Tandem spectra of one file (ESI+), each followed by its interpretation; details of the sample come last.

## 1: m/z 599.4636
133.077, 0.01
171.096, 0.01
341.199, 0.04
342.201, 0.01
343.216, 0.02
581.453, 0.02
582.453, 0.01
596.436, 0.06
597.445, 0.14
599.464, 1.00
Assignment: Losses from the precursor: H2O to 581.453. Tentative formulas, best first: C45H59+ (score 0.21, explains 38%). RT 576 s.

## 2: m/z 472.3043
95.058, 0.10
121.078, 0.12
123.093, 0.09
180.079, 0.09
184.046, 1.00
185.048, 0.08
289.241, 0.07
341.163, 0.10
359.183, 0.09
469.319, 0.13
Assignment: Tentative formulas, best first: C21H47NO8P+ (score 0.38, explains 43%). RT 355 s.

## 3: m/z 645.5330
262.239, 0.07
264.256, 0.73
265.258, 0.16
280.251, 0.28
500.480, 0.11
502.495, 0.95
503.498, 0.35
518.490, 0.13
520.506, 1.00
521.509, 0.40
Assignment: Tentative formulas, best first: C38H69N4O4+ (score 0.11, explains 62%). RT 732 s.

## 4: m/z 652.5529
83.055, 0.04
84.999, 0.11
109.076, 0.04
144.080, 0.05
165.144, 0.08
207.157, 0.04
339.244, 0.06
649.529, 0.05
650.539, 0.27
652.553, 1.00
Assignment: Small ions: 109.076 C6H9N2+. RT 671 s.

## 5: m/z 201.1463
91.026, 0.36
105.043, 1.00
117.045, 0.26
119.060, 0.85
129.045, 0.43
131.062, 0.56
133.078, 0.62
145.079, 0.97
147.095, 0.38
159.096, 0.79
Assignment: No confident match or formula. RT 412 s.

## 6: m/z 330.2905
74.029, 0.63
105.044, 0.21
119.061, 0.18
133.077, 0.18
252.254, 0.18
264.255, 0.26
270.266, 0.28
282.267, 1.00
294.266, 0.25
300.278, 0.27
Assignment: Losses from the precursor: CH2O to 300.278. Small ions: 119.061 C7H7N2+. RT 308 s.

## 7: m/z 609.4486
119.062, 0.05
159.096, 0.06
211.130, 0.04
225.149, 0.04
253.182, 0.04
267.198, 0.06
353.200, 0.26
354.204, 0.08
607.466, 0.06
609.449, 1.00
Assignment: No annotation. RT 625 s.

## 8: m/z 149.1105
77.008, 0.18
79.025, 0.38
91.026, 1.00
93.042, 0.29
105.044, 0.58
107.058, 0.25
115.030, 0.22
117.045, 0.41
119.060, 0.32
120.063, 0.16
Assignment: Unassigned. RT 411 s.

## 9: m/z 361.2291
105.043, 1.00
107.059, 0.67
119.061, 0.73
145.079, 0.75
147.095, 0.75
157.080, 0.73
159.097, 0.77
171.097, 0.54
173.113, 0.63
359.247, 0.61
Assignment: Small ions: 119.061 C7H7N2+. RT 350 s.

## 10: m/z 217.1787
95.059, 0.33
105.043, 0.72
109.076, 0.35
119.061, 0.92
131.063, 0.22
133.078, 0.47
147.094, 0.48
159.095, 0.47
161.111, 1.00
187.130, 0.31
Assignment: No confident match or formula. RT 443 s.

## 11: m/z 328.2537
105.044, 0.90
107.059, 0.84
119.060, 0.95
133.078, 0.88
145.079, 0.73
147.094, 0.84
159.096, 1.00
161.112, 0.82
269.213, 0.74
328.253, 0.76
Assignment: Small ions: 119.060 C7H7N2+. RT 452 s.

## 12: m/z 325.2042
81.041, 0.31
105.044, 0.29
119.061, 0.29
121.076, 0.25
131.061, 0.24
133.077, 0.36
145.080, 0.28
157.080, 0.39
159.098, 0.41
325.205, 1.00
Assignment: No annotation. RT 306 s.

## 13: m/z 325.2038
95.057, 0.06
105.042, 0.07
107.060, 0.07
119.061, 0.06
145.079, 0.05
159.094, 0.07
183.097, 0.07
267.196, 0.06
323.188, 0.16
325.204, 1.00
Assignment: Unknown. RT 384 s.

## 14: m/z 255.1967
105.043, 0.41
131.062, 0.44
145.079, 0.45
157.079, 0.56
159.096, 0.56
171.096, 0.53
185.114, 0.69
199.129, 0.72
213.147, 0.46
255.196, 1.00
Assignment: Unknown. RT 297 s.

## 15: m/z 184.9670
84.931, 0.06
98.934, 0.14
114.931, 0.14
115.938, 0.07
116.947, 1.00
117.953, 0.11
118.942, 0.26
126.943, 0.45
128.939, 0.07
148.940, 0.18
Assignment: Reads as inorganic or metal-containing ion. Estimated probability 0.80. RT 736 s.

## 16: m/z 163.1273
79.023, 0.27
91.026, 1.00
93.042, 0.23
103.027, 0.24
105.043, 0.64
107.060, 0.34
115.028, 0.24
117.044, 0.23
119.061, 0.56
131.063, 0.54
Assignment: No confident match or formula. RT 412 s.

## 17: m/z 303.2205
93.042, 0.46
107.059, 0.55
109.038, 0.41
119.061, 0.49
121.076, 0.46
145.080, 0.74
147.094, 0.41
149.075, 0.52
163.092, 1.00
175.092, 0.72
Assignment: Unknown. RT 543 s.

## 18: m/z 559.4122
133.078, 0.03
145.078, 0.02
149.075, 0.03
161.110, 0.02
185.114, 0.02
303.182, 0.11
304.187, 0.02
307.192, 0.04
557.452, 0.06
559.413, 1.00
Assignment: No confident match or formula. RT 631 s.

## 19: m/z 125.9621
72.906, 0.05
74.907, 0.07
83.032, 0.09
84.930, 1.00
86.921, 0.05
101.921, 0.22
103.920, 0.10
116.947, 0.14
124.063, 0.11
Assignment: Reads as inorganic or metal-containing ion. Estimated probability 0.80. RT 738 s.

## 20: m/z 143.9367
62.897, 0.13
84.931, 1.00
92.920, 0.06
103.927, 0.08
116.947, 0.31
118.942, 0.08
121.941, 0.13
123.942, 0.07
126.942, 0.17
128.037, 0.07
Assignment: Reads as inorganic or metal-containing ion. Estimated probability 0.80. RT 737 s.

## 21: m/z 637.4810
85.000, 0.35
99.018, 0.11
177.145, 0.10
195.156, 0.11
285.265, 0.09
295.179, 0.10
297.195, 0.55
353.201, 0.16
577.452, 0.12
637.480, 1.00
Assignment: No annotation. RT 653 s.

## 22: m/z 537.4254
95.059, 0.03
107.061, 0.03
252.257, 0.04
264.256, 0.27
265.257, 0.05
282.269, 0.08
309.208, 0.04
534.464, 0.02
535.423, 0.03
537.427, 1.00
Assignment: Small ions: 107.061 C6H7N2+. RT 639 s.

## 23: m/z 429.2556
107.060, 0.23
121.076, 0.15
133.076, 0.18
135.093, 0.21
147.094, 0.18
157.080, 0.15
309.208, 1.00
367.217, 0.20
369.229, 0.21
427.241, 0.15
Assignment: Small ions: 107.060 C6H7N2+. RT 369 s.

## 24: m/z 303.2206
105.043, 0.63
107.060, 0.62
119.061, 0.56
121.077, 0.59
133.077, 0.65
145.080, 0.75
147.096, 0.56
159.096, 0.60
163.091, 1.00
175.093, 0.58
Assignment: No confident match or formula. RT 588 s.

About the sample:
Sample origin: Lobophytum sp.
Acquired on: maXis
Material: soft coral extract
Dataset: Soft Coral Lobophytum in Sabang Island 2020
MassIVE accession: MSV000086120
